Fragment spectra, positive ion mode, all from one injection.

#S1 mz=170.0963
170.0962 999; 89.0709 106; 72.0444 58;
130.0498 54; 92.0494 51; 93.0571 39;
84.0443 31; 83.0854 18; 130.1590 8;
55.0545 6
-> Mass differences fit C6H6 to 92.0494. Main product ions: 92.0494 C6H6N+, 55.0545 C4H7+. The ion is C12H12N+. It comes off at 544 s.

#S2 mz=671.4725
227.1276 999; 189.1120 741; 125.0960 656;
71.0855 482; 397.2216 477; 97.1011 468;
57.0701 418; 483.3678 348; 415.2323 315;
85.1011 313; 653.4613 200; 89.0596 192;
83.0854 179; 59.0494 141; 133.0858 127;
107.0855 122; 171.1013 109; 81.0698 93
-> Mass differences fit H2O to 653.4613. Fragment formulas: 397.2216 C21H33O7+, 227.1276 C12H19O4+, 189.1120 C9H17O4+, 125.0960 C8H13O+, 97.1011 C7H13+, 71.0855 C5H11+. Tentative composition C37H67O10+. It comes off at 543 s.

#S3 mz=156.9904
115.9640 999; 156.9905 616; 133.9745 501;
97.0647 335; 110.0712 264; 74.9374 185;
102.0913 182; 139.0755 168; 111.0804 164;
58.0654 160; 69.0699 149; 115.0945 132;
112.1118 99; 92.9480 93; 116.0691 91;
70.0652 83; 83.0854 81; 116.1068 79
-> No confident match or formula. It comes off at 546 s.

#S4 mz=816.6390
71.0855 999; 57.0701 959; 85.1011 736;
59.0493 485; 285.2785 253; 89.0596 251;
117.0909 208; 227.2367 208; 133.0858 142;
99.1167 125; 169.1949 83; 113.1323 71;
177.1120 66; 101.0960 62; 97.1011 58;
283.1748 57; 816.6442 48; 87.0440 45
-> Fragments: 285.2785 C18H37O2+, 89.0596 C4H9O2+, 85.1011 C6H13+, 71.0855 C5H11+, 59.0493 C3H7O+, 57.0701 C4H9+. Likely formula C42H86O13 ([M+NH4]+, ion C42H90NO13+). (p = 0.94). It comes off at 542 s.
Candidates for C42H86O13 [M+NH4]+, with the chance of each: CCCCCCCCCCCCOCC(C)OCC(C)OCC(C)OCC(C)OCC(C)OCC(C)OCCOCCOCCOCCOCCOCCO: 0.16; CCCCCCCCCCCCCOCC(C)OCC(C)OCC(C)OCC(C)OCC(C)OCCOCCOCCOCCOCCOCCOCCO (in silico): 0.06; none of these: 0.78

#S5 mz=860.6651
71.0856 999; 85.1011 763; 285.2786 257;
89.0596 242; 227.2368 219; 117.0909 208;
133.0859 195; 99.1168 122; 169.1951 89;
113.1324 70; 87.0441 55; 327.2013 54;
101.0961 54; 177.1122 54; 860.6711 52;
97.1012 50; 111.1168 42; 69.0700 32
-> Fragments: 285.2786 C18H37O2+, 89.0596 C4H9O2+, 85.1011 C6H13+, 71.0856 C5H11+. Likely formula C44H90O14 ([M+NH4]+, ion C44H94NO14+). (p = 0.85). It comes off at 541 s.
Candidates for C44H90O14 [M+NH4]+, with the chance of each: CCCCCCCCCCCCCCOCC(C)OCC(C)OCC(C)OCC(C)OCCOCCOCCOCCOCCOCCOCCOCCOCCO (in silico): 0.07; CCCCCCCCCCCCOCC(C)OCC(C)OCC(C)OCC(C)OCC(C)OCC(C)OCCOCCOCCOCCOCCOCCOCCO (in silico): 0.05; none of these: 0.88

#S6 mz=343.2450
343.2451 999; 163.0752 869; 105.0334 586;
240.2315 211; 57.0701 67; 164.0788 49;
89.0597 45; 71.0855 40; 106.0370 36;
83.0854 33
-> Low-mass fragments fit 89.0597 C4H9O2+, 57.0701 C4H9+. It comes off at 540 s.

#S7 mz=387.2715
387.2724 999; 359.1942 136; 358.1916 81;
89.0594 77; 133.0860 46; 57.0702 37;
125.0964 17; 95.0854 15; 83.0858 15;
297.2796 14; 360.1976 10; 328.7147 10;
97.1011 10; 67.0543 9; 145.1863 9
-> Tentative composition C24H36NO3+. What was isolated is the M+1 isotope of that ion. It comes off at 540 s.

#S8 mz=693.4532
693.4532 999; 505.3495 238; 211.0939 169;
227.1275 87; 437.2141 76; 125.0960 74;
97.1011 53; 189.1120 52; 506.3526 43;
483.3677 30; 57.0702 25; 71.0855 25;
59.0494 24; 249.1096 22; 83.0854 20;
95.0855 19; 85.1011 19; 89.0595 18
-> Peaks explained: 505.3495 C28H50NaO6+, 227.1275 C12H19O4+, 211.0939 C9H16NaO4+. Tentative composition C37H66NaO10+. It comes off at 540 s.

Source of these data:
Source given for the study: built environment
MS platform: Q Exactive
Study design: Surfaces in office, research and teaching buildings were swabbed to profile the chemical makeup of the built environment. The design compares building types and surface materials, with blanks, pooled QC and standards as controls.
Setting: office building
Material: metal surface swab
Method: C18 positive ESI Q Exactive Plus
Extract: 50% ethanol
Surface location: garbage_can
Dataset: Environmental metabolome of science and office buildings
Tags: built environment
Repository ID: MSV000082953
